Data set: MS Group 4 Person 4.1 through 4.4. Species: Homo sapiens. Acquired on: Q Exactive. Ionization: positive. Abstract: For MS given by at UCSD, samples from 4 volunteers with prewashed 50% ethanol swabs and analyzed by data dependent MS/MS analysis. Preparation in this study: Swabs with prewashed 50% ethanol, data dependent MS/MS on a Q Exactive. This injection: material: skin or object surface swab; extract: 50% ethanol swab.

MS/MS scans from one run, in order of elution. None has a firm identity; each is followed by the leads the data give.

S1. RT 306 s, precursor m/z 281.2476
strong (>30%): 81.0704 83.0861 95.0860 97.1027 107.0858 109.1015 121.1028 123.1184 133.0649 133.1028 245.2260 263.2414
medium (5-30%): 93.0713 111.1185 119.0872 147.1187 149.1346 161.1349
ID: Ion formula C18H33O2+; adduct and structure open. A better scan would help confirm this.

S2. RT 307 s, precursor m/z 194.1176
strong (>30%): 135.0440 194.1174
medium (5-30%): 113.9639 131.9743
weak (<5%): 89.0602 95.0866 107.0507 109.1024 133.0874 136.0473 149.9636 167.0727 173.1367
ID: Ion formula C11H16NO2+; adduct and structure open. A better scan would help confirm this.
Peak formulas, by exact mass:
135.0440 = C8H7O2+
194.1174 = precursor

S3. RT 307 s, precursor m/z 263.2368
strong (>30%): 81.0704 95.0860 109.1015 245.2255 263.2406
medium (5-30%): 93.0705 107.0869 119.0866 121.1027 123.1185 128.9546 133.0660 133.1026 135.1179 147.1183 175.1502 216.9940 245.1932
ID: By mass alone: 109.1015 C8H13+, 95.0860 C7H11+, 93.0705 C7H9+, 81.0704 C6H9+.

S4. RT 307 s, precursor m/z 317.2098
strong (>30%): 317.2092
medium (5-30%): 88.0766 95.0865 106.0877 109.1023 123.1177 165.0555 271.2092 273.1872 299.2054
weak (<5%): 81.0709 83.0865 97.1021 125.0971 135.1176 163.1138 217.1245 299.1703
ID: By mass alone: 135.1176 C10H15+, 123.1177 C9H15+.

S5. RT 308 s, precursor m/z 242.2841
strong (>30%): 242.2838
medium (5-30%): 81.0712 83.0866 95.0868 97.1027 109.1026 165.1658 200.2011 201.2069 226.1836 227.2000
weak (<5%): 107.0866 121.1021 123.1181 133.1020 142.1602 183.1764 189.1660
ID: Best ion formula, uncertain: C16H36N+. A better scan would help confirm this.

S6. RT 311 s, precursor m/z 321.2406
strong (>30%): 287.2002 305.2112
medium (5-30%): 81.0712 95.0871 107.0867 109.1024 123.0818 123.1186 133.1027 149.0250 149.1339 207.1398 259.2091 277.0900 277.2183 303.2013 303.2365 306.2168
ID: Unassigned.

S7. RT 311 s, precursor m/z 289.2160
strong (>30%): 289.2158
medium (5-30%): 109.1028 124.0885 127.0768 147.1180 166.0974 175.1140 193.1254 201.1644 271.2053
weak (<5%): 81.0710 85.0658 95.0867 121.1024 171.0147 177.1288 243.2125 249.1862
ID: Best ion formula, uncertain: C19H29O2+.

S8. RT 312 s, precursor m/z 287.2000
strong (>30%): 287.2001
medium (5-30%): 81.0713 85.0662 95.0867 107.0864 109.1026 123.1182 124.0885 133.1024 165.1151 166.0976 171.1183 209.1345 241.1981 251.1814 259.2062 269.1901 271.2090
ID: Ion formula C19H27O2+; adduct and structure open. Another ion of the same compound would help confirm this.

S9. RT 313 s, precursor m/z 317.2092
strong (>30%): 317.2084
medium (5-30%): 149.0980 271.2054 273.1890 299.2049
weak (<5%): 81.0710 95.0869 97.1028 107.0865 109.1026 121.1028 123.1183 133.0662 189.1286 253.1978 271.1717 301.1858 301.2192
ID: C18H30NaO3+; most likely C18H30O3 as [M+Na]+. No structure assigned.

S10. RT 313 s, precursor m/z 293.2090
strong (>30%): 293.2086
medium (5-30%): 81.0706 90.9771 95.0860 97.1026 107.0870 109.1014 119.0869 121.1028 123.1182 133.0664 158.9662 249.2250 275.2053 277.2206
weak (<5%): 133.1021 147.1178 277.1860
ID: Best ion formula, uncertain: C16H30NaO3+. Another ion of the same compound would help confirm this.

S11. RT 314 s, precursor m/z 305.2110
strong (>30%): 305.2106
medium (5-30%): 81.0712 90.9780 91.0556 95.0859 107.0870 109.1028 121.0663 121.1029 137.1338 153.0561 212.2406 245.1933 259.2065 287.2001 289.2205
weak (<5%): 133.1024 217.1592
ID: Ion formula C19H29O3+; adduct and structure open.

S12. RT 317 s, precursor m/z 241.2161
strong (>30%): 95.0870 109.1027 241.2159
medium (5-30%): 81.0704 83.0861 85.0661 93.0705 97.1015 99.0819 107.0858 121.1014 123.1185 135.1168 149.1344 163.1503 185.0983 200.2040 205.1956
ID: Ion formula C15H29O2+; adduct and structure open. A better scan would help confirm this.

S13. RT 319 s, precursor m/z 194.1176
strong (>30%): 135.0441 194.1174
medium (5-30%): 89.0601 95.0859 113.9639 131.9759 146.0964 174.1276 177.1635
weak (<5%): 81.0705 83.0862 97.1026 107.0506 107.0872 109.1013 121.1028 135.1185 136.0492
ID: C11H16NO2+; most likely C11H15NO2 as [M+H]+. No structure assigned. A better scan would help confirm this.
Peak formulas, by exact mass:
81.0705 = C6H9+
83.0862 = C6H11+
95.0859 = C7H11+
109.1013 = C8H13+
135.0441 = C8H7O2+
146.0964 = C10H12N+
194.1174 = precursor

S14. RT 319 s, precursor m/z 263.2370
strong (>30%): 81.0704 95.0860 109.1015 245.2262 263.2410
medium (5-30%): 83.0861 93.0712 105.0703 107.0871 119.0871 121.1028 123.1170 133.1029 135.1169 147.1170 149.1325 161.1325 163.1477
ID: Mass differences fit H2O to 245.2262. Candidate ion formulas, none certain: C18H31O+ 0.97. Assuming C18H31O+: fragment formulas: 245.2262 C18H29+, 163.1477 C12H19+, 161.1325 C12H17+, 149.1325 C11H17+, 147.1170 C11H15+, 135.1169 C10H15+, 123.1170 C9H15+, 109.1015 C8H13+, 105.0703 C8H9+, 95.0860 C7H11+, 83.0861 C6H11+, 81.0704 C6H9+.

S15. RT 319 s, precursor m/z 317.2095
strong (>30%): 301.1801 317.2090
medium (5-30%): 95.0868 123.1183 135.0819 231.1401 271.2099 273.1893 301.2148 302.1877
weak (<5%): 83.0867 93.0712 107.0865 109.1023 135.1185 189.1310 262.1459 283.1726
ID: Best ion formula, uncertain: C18H30NaO3+. A better scan would help confirm this.

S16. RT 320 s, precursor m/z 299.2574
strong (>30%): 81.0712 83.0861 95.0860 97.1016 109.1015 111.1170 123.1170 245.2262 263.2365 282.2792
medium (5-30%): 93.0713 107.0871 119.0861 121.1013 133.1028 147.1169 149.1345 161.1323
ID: C18H35O3+; most likely C18H34O3 as [M+H]+. No structure assigned.
Chance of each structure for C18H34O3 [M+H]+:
FA 18:1+1O, CCCCCCCCC1OC1CCCCCCCC(=O)O (0.30)
10-Oxooctadecanoic acid, CCCCCCCCC(=O)CCCCCCCCC(=O)O (0.05)
12-Oxooctadecanoic acid, CCCCCCC(=O)CCCCCCCCCCC(=O)O (0.04)
not listed (0.61)
Peak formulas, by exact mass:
83.0861 = C6H11+
95.0860 = C7H11+
97.1016 = C7H13+
109.1015 = C8H13+
111.1170 = C8H15+
119.0861 = C9H11+
121.1013 = C9H13+
123.1170 = C9H15+
147.1169 = C11H15+
161.1323 = C12H17+
245.2262 = C18H29+
263.2365 = C18H31O+

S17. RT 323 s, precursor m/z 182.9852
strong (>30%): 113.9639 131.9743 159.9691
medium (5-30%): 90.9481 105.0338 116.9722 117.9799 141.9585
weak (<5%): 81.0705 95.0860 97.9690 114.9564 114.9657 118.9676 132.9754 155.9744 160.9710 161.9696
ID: Reads as inorganic or metal-containing ion.

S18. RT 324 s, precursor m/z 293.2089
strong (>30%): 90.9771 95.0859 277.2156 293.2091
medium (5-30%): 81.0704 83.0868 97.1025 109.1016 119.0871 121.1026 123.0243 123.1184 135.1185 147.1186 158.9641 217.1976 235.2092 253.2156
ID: Ion formula C16H30NaO3+; adduct and structure open. Another ion of the same compound would help confirm this.

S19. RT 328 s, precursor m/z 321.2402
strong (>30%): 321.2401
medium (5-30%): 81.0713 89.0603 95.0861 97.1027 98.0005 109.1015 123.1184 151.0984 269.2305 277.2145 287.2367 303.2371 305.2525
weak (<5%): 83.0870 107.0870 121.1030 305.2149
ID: C18H34NaO3+; most likely C18H34O3 as [M+Na]+. No structure assigned.

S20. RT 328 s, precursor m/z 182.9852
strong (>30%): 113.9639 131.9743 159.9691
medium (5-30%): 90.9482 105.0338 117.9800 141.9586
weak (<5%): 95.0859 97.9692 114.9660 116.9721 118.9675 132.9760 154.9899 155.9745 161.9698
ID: Reads as inorganic or metal-containing ion.

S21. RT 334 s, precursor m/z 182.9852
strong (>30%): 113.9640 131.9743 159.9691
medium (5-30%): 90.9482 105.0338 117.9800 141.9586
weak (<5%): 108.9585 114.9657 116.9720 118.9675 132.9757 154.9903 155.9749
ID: Reads as inorganic or metal-containing ion.

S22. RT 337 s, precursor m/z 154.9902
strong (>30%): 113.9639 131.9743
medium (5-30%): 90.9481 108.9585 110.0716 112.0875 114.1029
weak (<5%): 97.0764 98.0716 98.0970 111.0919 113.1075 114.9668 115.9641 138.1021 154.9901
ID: Probably not a sample metabolite as such: iron adduct ion, FeC4H7N2O+.

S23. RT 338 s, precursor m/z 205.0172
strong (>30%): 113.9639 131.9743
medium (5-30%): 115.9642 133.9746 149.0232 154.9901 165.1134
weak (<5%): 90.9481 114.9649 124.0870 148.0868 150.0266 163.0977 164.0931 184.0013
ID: Probably not a sample metabolite as such: iron adduct ion, FeC7H9N4+.

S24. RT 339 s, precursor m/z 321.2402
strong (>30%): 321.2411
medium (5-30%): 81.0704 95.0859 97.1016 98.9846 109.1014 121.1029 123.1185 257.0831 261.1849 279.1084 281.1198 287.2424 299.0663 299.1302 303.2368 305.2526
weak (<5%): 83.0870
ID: Best ion formula, uncertain: C18H34NaO3+. A better scan would help confirm this.

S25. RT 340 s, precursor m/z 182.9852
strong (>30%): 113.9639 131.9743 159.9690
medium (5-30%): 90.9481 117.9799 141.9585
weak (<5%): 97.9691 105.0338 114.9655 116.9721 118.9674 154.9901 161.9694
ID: Reads as inorganic or metal-containing ion.
